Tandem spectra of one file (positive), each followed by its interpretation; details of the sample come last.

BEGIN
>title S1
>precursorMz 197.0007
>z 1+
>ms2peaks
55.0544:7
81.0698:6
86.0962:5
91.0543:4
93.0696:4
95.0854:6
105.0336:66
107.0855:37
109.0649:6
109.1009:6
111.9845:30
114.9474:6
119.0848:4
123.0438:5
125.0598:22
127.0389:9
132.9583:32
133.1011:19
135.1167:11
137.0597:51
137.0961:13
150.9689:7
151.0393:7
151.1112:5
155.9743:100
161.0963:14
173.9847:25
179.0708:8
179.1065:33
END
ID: Likely metal adduct ion. A better scan would help confirm this. The spectrum may be mixed. Retention time: 170 s. Collision energy 30.

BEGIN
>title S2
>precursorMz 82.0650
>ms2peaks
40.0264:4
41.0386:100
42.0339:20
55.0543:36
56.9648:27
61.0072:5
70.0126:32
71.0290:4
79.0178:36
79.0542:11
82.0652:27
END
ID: The ion is C5H8N+. A better scan would help confirm this. The spectrum may be mixed. Retention time: 166 s. Collision energy 30.
Assigned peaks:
  82.0652 precursor
  55.0543 C4H7+ (loss of HCN)
  42.0339 C2H4N+ (loss of C3H4)
  41.0386 C3H5+ (loss of C2H3N)

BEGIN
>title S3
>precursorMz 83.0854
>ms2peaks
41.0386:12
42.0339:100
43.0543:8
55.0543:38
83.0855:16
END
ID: The ion is C6H11+. May be an in-source fragment. Much of the strong signal is not assigned to this ion. Retention time: 170 s. Collision energy 30.

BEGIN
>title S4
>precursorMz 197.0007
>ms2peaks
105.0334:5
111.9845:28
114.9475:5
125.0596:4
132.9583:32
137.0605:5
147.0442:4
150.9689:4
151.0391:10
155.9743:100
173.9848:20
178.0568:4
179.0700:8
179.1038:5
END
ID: Likely inorganic or metal-containing ion. Retention time: 164 s. Collision energy 30.

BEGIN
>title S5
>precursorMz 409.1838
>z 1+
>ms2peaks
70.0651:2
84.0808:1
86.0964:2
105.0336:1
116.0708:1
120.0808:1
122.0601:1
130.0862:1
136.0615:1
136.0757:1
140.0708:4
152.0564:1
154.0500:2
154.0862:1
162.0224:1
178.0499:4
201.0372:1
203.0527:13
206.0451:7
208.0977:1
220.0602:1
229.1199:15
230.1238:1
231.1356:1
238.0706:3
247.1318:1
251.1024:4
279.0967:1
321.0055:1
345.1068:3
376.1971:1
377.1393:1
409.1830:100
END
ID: Losses from the precursor: C6H12O6 to 229.1199. Low-mass fragments fit 154.0862 C8H12NO2+, 154.0500 C7H8NO3+, 140.0708 C7H10NO2+, 136.0757 C8H10NO+, 136.0615 C5H6N5+, 122.0601 C7H8NO+, 86.0964 C5H12N+, 84.0808 C5H10N+, 70.0651 C4H8N+. Tentative formulas, best first: C17H25N6O6+ 0.09. Retention time: 165 s. Collision energy 30.

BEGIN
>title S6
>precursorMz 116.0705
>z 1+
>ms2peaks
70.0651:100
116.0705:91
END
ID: [M+H]+ of C5H9NO2; best candidate, uncertain: Proline, O=C(O)C1CCCN1. Retention time: 170 s. Collision energy 30.
Structure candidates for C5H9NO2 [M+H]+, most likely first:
  Proline, O=C(O)C1CCCN1, p=54%
  not listed, p=46%
Assigned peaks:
  116.0705 precursor
  70.0651 C4H8N+ (loss of CH2O2)

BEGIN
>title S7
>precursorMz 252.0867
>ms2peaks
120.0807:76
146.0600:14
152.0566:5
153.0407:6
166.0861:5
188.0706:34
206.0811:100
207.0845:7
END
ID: Likely n-carboxyacetyl-d-phenylalanine, O=C(O)CC(=O)NC(Cc1ccccc1)C(=O)O (C12H13NO5, [M+H]+). Retention time: 166 s. Collision energy 30.
Structure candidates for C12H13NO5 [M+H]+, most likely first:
  n-carboxyacetyl-d-phenylalanine, O=C(O)CC(=O)NC(Cc1ccccc1)C(=O)O, p=74%
  not listed, p=26%
Assigned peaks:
  206.0811 C11H12NO3+ (loss of CH2O2)
  188.0706 C11H10NO2+ (loss of CH2O2 + H2O)
  166.0861 C9H12NO2+ (loss of C3H2O3)
  146.0600 C9H8NO+
  120.0807 C8H10N+ phenylalanine immonium

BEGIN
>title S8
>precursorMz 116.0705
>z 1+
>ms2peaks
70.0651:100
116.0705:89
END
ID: [M+H]+ of C5H9NO2; best candidate, uncertain: Proline, O=C(O)C1CCCN1. Class: Carboxylic acids and derivatives. Retention time: 163 s. Collision energy 30.
Structure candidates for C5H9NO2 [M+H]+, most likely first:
  Proline, O=C(O)C1CCCN1, p=54%
  not listed, p=46%
Assigned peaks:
  116.0705 precursor
  70.0651 C4H8N+ (loss of CH2O2)

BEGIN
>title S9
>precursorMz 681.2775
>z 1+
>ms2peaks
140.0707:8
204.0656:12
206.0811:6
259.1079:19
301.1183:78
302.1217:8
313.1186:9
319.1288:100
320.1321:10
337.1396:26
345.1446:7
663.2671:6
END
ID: Low-mass fragments fit 140.0707 C7H10NO2+. Tentative formulas, best first: C34H41N4O11+ 0.14. Retention time: 167 s. Collision energy 30.

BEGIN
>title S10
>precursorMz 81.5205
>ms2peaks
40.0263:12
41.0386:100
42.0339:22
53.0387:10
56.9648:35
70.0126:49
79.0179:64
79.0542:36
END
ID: Unassigned. The spectrum may be mixed. Retention time: 168 s. Collision energy 30.

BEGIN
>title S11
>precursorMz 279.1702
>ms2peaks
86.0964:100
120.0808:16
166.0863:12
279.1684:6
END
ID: Tentatively H-Leu-Phe-OH, CC(C)CC(N)C(=O)NC(Cc1ccccc1)C(=O)O or a related isomer (C15H22N2O3, [M+H]+). Class: Carboxylic acids and derivatives. Retention time: 164 s. Collision energy 30.
Structure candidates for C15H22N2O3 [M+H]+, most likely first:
  H-Leu-Phe-OH, CC(C)CC(N)C(=O)NC(Cc1ccccc1)C(=O)O, p=53%
  H-Ile-Phe, CCC(C)C(N)C(=O)NC(Cc1ccccc1)C(=O)O, p=6%
  not listed, p=41%
Assigned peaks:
  279.1684 precursor
  166.0863 C9H12NO2+
  120.0808 C8H10N+
  86.0964 C5H12N+

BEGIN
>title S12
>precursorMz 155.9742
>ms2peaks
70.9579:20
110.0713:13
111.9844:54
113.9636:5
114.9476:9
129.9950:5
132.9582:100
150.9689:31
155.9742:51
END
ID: Likely inorganic or metal-containing ion. Retention time: 169 s. Collision energy 30.

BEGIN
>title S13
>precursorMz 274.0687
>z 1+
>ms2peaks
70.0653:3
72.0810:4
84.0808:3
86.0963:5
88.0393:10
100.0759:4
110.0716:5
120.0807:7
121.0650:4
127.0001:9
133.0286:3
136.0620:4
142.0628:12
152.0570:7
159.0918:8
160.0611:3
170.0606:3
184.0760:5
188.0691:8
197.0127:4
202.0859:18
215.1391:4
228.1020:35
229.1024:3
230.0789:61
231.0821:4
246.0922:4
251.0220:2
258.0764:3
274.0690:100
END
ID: Likely n-carboxyacetyl-d-phenylalanine, O=C(O)CC(=O)NC(Cc1ccccc1)C(=O)O (C12H13NO5, [M+Na]+). This ion alone may not settle the call. Retention time: 167 s. Collision energy 30.
Assigned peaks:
  274.0690 precursor
  230.0789 C11H13NNaO3+ (loss of CO2)
  188.0691 C9H11NNaO2+ (loss of C3H2O3)
  170.0606 C11H8NO+
  160.0611 C6H10NO4+
  142.0628 C8H9NNa+
  133.0286 C8H5O2+
  127.0001 C3H4NaO4+
  121.0650 C8H9O+
  120.0807 C8H10N+ phenylalanine immonium
  100.0759 C5H10NO+
  88.0393 C3H6NO2+
  84.0808 C5H10N+
  72.0810 C4H10N+
  70.0653 C4H8N+

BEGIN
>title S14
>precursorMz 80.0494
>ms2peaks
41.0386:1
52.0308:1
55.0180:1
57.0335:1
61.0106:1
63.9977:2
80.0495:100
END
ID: Ion formula probably C5H6N+. Retention time: 165 s. Collision energy 30.

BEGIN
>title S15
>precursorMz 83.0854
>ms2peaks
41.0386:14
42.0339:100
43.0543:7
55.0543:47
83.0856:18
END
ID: The ion is C6H11+. Much of the strong signal is not assigned to this ion. Retention time: 164 s. Collision energy 30.

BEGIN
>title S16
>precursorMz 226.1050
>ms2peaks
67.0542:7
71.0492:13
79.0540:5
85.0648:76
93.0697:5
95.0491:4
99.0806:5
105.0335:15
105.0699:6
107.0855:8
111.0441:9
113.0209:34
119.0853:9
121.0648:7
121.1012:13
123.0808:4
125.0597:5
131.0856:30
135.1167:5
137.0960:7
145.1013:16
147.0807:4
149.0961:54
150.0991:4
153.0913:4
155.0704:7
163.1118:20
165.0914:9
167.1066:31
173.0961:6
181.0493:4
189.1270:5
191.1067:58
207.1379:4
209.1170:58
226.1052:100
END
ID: The ion is C9H17NNaO4+. This ion alone may not settle the call. Much of the strong signal is not assigned to this ion. Retention time: 168 s. Collision energy 30.

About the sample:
Organism or sample type: Medicago sativa (alfalfa silage)
Mass spectrometer: Thermo Orbitrap Exploris 120
Study design: Alfalfa silage was prepared with or without a Lactiplantibacillus plantarum BX62 inoculant and analysed by untargeted metabolomics. The study asks whether inoculation changes silage flavonoid content, which is linked to higher milk fat in goats fed the silage.
Material: alfalfa silage
Method: positive mode
Treatment: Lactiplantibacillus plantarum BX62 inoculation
Run details: sample source: BX62 Silage; factor: BX62 inoculation
Study: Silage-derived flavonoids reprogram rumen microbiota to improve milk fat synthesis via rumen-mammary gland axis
